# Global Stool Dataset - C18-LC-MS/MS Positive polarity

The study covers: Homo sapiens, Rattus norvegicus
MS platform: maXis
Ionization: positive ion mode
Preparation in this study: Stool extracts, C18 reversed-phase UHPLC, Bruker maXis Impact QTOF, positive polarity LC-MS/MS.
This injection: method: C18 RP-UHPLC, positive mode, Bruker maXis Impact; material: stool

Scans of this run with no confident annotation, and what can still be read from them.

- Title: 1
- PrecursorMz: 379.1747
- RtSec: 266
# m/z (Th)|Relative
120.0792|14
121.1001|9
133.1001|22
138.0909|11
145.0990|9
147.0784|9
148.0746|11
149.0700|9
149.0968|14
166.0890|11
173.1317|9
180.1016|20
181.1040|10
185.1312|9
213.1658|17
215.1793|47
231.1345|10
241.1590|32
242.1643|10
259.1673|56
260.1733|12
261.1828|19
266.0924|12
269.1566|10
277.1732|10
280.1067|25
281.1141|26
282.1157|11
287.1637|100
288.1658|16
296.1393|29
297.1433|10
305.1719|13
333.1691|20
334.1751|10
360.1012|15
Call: Mass differences fit CH2O2 to 333.1691, C2H2O3 to 305.1719. Low-mass fragments fit 149.0968 C10H13O+.

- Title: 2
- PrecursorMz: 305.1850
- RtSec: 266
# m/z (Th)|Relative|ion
96.0833|3|
108.0810|5|C7H10N+ (C10H15NO3 lost)
110.0964|4|C7H12N+ (C10H13NO3 lost)
120.0808|15|C8H10N+ (C9H15NO3 lost)
121.0638|4|
121.0869|12|C5H13O3+ (C12H12N2 lost)
124.0741|13|C7H10NO+ (C10H15NO2 lost)
125.0815|4|
126.0919|3|
132.0771|4|
134.0949|4|C9H12N+ (C8H13NO3 lost)
136.0720|4|
138.0907|21|C8H12NO+ (C9H13NO2 lost)
145.0988|3|
146.0766|4|
148.0750|3|
156.0801|5|C11H10N+ (C6H15NO3 lost)
162.0911|9|C10H12NO+ (C7H13NO2 lost)
163.0944|3|
164.0793|3|
166.0874|4|
175.0907|4|
179.0929|3|
180.1012|100|
181.1044|16|
202.1100|4|
211.0496|3|
215.1420|4|
232.1270|4|
245.1631|4|C15H21N2O+ (C2H4O2 lost)
259.0902|3|
262.1436|5|C15H20NO3+ (C2H5N lost)
286.1040|3|
286.1298|3|
288.1552|3|
291.1032|3|
Call: Tentative composition C17H25N2O3+. A better scan would help confirm this.

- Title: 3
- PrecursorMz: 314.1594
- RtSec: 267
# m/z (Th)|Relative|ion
101.0608|6|C5H9O2+
105.0689|12|C8H9+
107.0474|7|
108.0772|6|
122.0847|28|
126.0914|67|C7H12NO+ (C8H12O5 lost)
127.0923|6|
133.0660|5|C9H9O+ (C6H15NO5 lost)
133.0818|6|
137.0835|5|
138.0927|8|
160.0713|6|
162.0894|7|
166.0477|6|
168.0793|5|C12H10N+ (C3H14O6 lost)
180.1005|17|
182.1146|6|
194.1209|8|
195.0772|6|
196.1334|30|C11H18NO2+ (C4H6O4 lost)
197.1343|7|
204.1363|5|C13H18NO+ (C2H6O5 lost)
205.0482|6|
208.1345|13|C12H18NO2+ (C3H6O4 lost)
213.1383|100|
214.1401|24|
216.0602|6|
222.1091|6|
227.0655|5|
236.1270|31|C13H18NO3+ (C2H6O3 lost)
237.1289|6|
248.0807|9|
250.1438|9|C14H20NO3+ (CH2O2 + H2O lost)
269.1389|5|C14H21O5+ (CH3NO lost)
273.0663|5|
279.1452|5|
Call: Tentative composition C15H24NO6+. A better scan would help confirm this.

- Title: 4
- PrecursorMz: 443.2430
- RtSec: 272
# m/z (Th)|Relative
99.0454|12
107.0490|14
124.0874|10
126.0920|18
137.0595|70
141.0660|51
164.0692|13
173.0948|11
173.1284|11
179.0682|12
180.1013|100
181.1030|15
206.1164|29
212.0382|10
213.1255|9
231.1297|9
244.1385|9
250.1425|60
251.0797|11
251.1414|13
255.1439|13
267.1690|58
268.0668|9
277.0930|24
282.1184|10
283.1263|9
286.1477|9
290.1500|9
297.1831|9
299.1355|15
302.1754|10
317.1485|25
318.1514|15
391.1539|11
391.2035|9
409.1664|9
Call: Tentative composition C26H35O6+. This ion alone may not settle the call. Much of the strong signal is not assigned to this ion.

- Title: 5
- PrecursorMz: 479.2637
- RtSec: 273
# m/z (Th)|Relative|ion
145.1003|29|C11H13+
149.0951|37|C10H13O+
157.1011|23|C12H13+
159.1162|21|C12H15+
171.1163|19|C13H15+
173.0954|26|C12H13O+
187.1110|24|C13H15O+
191.1063|38|C12H15O2+
197.1307|24|C15H17+
205.1218|20|C13H17O2+
215.1065|24|C14H15O2+
223.1465|19|C17H19+
225.1272|20|C16H17O+
233.1163|22|C14H17O3+
235.1433|19|
255.1382|28|C17H19O2+
265.1574|19|
295.2028|21|C21H27O+ (C5H12O7 lost)
305.1893|22|
313.2155|20|C21H29O2+ (C5H10O6 lost)
319.2046|20|C23H27O+ (C3H12O7 lost)
323.1996|30|
327.2300|23|C22H31O2+ (C4H8O6 lost)
337.2151|48|C23H29O2+ (C3H10O6 lost)
341.2095|22|C22H29O3+ (C4H10O5 lost)
347.1991|25|C24H27O2+ (C2H12O6 lost)
355.2258|37|C23H31O3+ (C3H8O5 lost)
365.2098|43|C24H29O3+ (C2H10O5 lost)
379.2244|39|C25H31O3+ (CH8O5 lost)
383.2203|100|C24H31O4+ (C2H8O4 lost)
384.2245|23|
397.2358|26|C25H33O4+ (CH6O4 lost)
401.2315|22|C24H33O5+ (C2H6O3 lost)
407.2204|28|C26H31O4+ (H8O4 lost)
425.2304|32|C26H33O5+ (3 H2O lost)
443.2427|34|C26H35O6+ (2 H2O lost)
Call: Likely formula C26H38O8 ([M+H]+, ion C26H39O8+).
Chance of each structure for C26H38O8 [M+H]+: C=C1CC2C(C)(CCC(=O)O)C(C(C)(C)O)CCC2(C)C2C(=O)OC(C)(C(=O)OC)C(=O)C12C, p=23% | C=C1CC2C(C)(CCC(=O)O)C(C(C)(C)O)CCC2(C)C2(C(=O)OC)C(=O)C(C)(O)C(=O)C12C, p=16% | something else, p=61%

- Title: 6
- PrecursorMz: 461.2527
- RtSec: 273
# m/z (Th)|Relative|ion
133.1012|33|C10H13+
134.1064|32|
136.0718|29|
145.1007|28|C11H13+
166.0855|37|
180.1008|97|
183.1175|31|C14H15+
187.1099|29|C13H15O+
189.1247|31|
205.1221|38|C13H17O2+
209.1284|49|
211.1444|27|
221.1323|32|C17H17+
223.1083|29|
225.1265|29|C16H17O+
239.1414|28|C17H19O+
249.1222|27|
255.1398|50|C17H19O2+
257.1451|31|
303.1678|45|
314.1492|28|
323.1973|52|C22H27O2+ (C4H10O5 lost)
327.2265|42|
337.2125|34|C23H29O2+ (C3H8O5 lost)
339.1662|30|
341.2091|34|C22H29O3+ (C4H8O4 lost)
342.2150|27|
355.2286|34|C23H31O3+ (C3H6O4 lost)
365.2104|48|C24H29O3+ (C2H8O4 lost)
379.2225|33|
383.2198|100|C24H31O4+ (C2H6O3 lost)
389.2077|35|C26H29O3+ (H8O4 lost)
397.2347|42|C25H33O4+ (CH2O2 + H2O lost)
401.2310|46|C24H33O5+ (C2H4O2 lost)
407.2195|32|C26H31O4+ (3 H2O lost)
425.2251|41|
Call: Tentative composition C26H37O7+.

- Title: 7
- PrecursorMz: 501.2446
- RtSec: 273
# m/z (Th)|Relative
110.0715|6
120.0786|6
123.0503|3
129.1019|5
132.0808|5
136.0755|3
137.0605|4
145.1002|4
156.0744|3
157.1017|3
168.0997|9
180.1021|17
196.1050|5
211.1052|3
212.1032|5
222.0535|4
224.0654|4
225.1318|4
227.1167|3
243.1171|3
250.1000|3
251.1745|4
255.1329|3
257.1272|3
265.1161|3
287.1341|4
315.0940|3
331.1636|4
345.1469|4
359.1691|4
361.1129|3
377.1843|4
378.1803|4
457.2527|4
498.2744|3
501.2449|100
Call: Mass differences fit CO2 to 457.2527. Low-mass fragments fit 157.1017 C12H13+, 132.0808 C9H10N+.

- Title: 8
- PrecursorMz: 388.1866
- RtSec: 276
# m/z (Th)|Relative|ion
105.0703|7|C8H9+
107.0497|6|C7H7O+
112.0868|8|C5H10N3+
120.0795|10|C8H10N+
133.0644|57|C9H9O+
138.0740|6|
159.0945|7|
163.0757|6|C10H11O2+
167.0892|7|
168.1010|15|C9H14NO2+
173.0589|6|C11H9O2+
175.0753|6|C11H11O2+
179.0693|7|C10H11O3+
180.1008|10|
189.0939|7|
191.0694|82|C11H11O3+ (C9H15N3O2 lost)
192.0720|15|
203.0817|9|C11H11N2O2+ (C9H15NO3 lost)
206.1168|6|C12H16NO2+ (C8H10N2O3 lost)
210.1333|8|C8H20NO5+ (C12H6N2 lost)
233.0924|6|C12H13N2O3+ (C8H13NO2 lost)
235.0729|6|C11H11N2O4+ (C9H15NO lost)
256.1005|5|
258.1340|6|C12H20NO5+ (C8H6N2 lost)
262.1005|7|
264.0910|8|
283.0963|26|C17H15O4+ (C3H11N3O lost)
289.1010|6|
311.0911|9|
325.1057|6|
331.1959|6|
353.1516|14|C20H21N2O4+ (H2O + NH3 lost)
354.1534|8|
370.1723|12|C20H24N3O4+ (H2O lost)
371.1622|9|C20H23N2O5+ (NH3 lost)
388.1860|100|precursor
Call: Tentative composition C20H26N3O5+.

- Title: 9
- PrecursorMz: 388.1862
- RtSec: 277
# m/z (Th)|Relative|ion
108.0788|10|
112.0876|17|C5H10N3+
120.0784|17|
126.0912|11|C7H12NO+
130.0832|11|
132.0863|11|
133.0636|50|C9H9O+
134.0697|10|
134.0942|14|
138.0902|9|C8H12NO+
145.0679|10|
151.0393|9|C8H7O3+
164.1430|9|C11H18N+
168.1000|10|
173.1001|11|
175.0721|10|C6H11N2O4+
175.1215|9|C11H15N2+
180.1028|24|
185.1331|10|C14H17+
186.0552|9|C11H8NO2+
191.0688|100|C11H11O3+ (C9H15N3O2 lost)
192.0720|12|
203.0851|15|C16H11+ (C4H15N3O5 lost)
206.0800|11|C11H12NO3+ (C9H14N2O2 lost)
221.0917|9|C11H13N2O3+ (C9H13NO2 lost)
233.1611|10|
240.0666|9|C14H10NO3+ (C6H16N2O2 lost)
269.1214|12|
283.0977|13|C17H15O4+ (C3H11N3O lost)
289.1313|9|C19H17N2O+ (CH9NO4 lost)
310.0786|12|
345.2159|11|
353.1478|9|C20H21N2O4+ (H2O + NH3 lost)
371.1644|17|
386.2000|15|
388.1870|80|precursor
Call: Tentative composition C20H26N3O5+.

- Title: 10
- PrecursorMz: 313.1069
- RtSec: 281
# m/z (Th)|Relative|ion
107.0490|18|C7H7O+
131.0484|6|C9H7O+ (C9H10O4 lost)
145.0651|13|C10H9O+ (C8H8O4 lost)
147.0456|6|
149.0584|5|C9H9O2+ (C9H8O3 lost)
155.0387|6|
173.0583|33|C11H9O2+ (C7H8O3 lost)
178.0763|5|
179.0844|9|C14H11+ (C4H6O5 lost)
182.0710|6|
191.0591|7|
193.0996|9|C15H13+ (C3H4O5 lost)
197.0952|16|C14H13O+ (C4H4O4 lost)
203.0852|9|C16H11+ (C2H6O5 lost)
207.0797|37|C15H11O+ (C3H6O4 lost)
210.0668|22|
211.0748|8|C14H11O2+ (C4H6O3 lost)
219.0789|10|C16H11O+ (C2H6O4 lost)
221.0957|50|C16H13O+ (C2H4O4 lost)
222.0971|8|
223.0727|6|
225.0902|68|C15H13O2+ (C3H4O3 lost)
226.0940|10|
231.0805|17|C17H11O+ (CH6O4 lost)
232.0844|5|
239.1055|15|C16H15O2+ (C2H2O3 lost)
249.0901|69|C17H13O2+ (CH2O2 + H2O lost)
250.0917|20|
253.0849|15|C16H13O3+ (C2H4O2 lost)
267.1014|100|C17H15O3+ (CH2O2 lost)
268.1031|26|
271.0949|7|C16H15O4+ (C2H2O lost)
277.0843|39|C18H13O3+ (2 H2O lost)
278.0871|5|
295.0959|32|C18H15O4+ (H2O lost)
296.0968|9|
Call: Likely formula C18H16O5 ([M+H]+, ion C18H17O5+).

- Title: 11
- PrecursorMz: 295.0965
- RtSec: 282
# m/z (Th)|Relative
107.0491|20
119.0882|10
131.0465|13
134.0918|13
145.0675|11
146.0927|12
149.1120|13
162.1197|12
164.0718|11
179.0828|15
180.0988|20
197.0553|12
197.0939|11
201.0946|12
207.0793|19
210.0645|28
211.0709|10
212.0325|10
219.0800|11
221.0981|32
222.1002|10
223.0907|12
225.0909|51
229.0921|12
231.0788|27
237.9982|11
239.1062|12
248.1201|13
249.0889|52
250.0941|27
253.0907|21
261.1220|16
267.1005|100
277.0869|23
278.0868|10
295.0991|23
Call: The ion is C18H15O4+.

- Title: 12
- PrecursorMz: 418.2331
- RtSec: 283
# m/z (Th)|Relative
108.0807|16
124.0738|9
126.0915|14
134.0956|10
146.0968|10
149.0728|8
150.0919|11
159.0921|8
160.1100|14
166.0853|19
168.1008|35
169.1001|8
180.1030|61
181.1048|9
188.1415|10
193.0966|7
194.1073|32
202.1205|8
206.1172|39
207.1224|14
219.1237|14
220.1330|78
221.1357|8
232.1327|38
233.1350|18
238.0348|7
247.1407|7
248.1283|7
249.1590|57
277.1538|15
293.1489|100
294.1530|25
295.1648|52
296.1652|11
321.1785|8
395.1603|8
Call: Candidate ion formulas, none certain: C22H32N3O5+ 0.14. Low-mass fragments fit 146.0968 C10H12N+, 108.0807 C7H10N+.

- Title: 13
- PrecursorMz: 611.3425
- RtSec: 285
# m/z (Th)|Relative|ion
116.0711|8|C5H10NO2+
133.0876|12|
137.0561|5|C3H9N2O4+
155.0697|9|C8H11O3+
159.0885|6|
166.0850|5|C9H12NO2+
177.1137|9|
180.1014|16|
181.1036|5|
201.1218|7|C9H17N2O3+
233.0920|6|C12H13N2O3+
241.1334|5|C15H17N2O+
271.1438|6|C16H19N2O2+
305.1558|9|C21H21O2+
318.1461|5|
320.1606|6|C16H22N3O4+
329.1482|5|C18H21N2O4+
331.1705|7|C23H23O2+
343.1638|60|
344.1359|7|
344.1721|100|
345.1786|24|
346.1228|10|
346.1841|8|
348.1358|5|C20H18N3O3+
468.2491|15|
469.2544|9|C28H37O6+ (C5H10N4O lost)
470.2606|9|C26H36N3O5+ (C7H11NO2 lost)
484.2444|17|
485.2492|14|C28H37O7+ (C5H10N4 lost)
486.2565|13|C26H36N3O6+ (C7H11NO lost)
586.7986|6|
608.3154|31|
608.8190|21|
609.3266|46|
609.8288|7|
Call: Tentative composition C33H47N4O7+. The call may need more than this one scan.

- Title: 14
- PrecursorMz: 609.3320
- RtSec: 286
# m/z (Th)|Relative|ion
111.0459|8|
133.0856|19|
137.0589|7|C8H9O2+
155.0717|5|
166.0876|6|
168.1003|5|
177.1116|6|
180.1007|27|
181.1037|5|
201.1198|5|
217.1056|5|C10H17O5+
243.1224|8|
290.1607|6|C13H24NO6+
305.1565|8|C14H25O7+
315.1647|6|C13H23N4O5+
343.1648|95|C19H23N2O4+
344.1716|100|C16H26NO7+
345.1765|48|
346.1849|5|C16H28NO7+
365.1531|8|
366.1457|5|C20H20N3O4+
393.2115|5|C19H29N4O5+
437.2323|7|C27H33O5+ (C6H12N4O2 lost)
466.2331|7|
468.2432|12|
469.2526|16|
470.2605|28|C26H36N3O5+ (C7H9NO2 lost)
471.2634|6|
481.2550|8|
484.2453|15|
485.2480|15|C28H37O7+ (C5H8N4 lost)
486.2599|12|
586.3071|5|
591.3165|12|C33H43N4O6+ (H2O lost)
607.3045|10|
609.3245|62|precursor
Call: Tentative composition C33H45N4O7+.

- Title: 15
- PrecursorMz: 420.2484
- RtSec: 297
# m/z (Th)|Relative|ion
108.0808|4|
126.0907|5|C7H12NO+
128.0701|6|C6H10NO2+
150.0916|3|
161.1185|5|
162.1273|6|C11H16N+
166.0849|3|
168.1013|13|C9H14NO2+
169.1037|2|
174.1273|36|C12H16N+
175.1301|5|
180.1008|8|
182.1161|2|
188.1410|3|
190.1562|3|
193.1080|4|C8H17O5+
206.1181|4|C12H16NO2+
207.1170|3|
216.1368|14|C14H18NO+
220.1307|2|
233.1635|4|
234.1479|100|C14H20NO2+ (C8H14N2O3 lost)
235.1513|15|
236.1504|3|
249.1611|2|
250.1441|3|
251.1748|5|C14H23N2O2+ (C8H11NO3 lost)
277.1517|3|
293.1846|5|C16H25N2O3+ (C6H9NO2 lost)
295.1629|13|C15H23N2O4+ (C7H11NO lost)
296.1679|2|
299.2116|2|
307.2006|2|
359.2314|10|C21H31N2O3+ (CH3NO2 lost)
360.2328|3|
420.2442|3|precursor
Call: Tentative composition C22H34N3O5+.

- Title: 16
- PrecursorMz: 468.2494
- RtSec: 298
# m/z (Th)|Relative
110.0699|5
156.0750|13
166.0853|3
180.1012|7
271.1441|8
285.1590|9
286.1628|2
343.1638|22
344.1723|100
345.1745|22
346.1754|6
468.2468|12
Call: Candidate ion formulas, none certain: C26H34N3O5+ 0.27.
